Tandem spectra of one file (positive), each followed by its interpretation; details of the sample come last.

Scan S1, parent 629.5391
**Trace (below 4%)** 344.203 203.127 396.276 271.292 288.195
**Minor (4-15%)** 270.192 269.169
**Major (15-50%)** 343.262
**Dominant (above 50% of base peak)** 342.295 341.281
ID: Tentative composition C41H71O4+. What was isolated is the M+2 isotope of that ion. Retention time: 16.9 min.

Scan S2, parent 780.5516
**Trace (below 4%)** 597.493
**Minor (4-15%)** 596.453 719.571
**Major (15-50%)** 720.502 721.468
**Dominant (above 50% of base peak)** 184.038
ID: Likely formula C44H78NO8P ([M+H]+, ion C44H79NO8P+). Likely class: Glycerophospholipids. (p = 0.88). Retention time: 17.0 min.
Assigned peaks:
- 184.038 C4H11NO5P+

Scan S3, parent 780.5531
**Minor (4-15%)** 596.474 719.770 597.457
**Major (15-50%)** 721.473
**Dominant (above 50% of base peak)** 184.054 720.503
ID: Tentative composition C44H79NO8P+. This scan alone may not settle the call. Much of the strong signal is not assigned to this ion. Retention time: 17.5 min.

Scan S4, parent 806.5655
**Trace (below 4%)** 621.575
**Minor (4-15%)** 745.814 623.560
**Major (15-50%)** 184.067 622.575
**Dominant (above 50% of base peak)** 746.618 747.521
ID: Tentative composition C46H81NO8P+. This scan alone may not settle the call. Much of the strong signal is not assigned to this ion. Retention time: 17.5 min.

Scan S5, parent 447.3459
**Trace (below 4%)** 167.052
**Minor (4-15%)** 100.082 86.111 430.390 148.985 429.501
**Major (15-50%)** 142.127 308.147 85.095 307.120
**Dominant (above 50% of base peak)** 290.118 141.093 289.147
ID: Tentative composition C28H47O4+. This scan alone may not settle the call. Much of the strong signal is not assigned to this ion. Retention time: 17.9 min.

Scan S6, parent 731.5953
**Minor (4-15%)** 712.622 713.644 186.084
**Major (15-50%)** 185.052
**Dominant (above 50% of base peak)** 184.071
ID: Tentative composition C41H82N2O6P+. What was isolated is the M+2 isotope of that ion. Retention time: 18.4 min.

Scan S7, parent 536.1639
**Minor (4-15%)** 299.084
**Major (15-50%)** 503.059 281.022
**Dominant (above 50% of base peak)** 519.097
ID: Reads as siloxane background ion. This scan alone may not settle the call. (p = 0.93). Retention time: 18.7 min.

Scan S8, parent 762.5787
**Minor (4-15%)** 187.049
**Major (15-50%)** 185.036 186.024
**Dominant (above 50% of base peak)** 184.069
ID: Tentative composition C45H81NO6P+. Much of the strong signal is not assigned to this ion. Retention time: 18.8 min.

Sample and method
Sample origin: Homo sapiens
Preparation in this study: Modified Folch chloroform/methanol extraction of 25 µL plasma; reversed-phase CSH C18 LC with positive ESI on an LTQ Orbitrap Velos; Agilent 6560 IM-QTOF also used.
Extract: modified Folch chloroform/methanol
Method: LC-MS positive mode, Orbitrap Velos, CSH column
Material: plasma
Study: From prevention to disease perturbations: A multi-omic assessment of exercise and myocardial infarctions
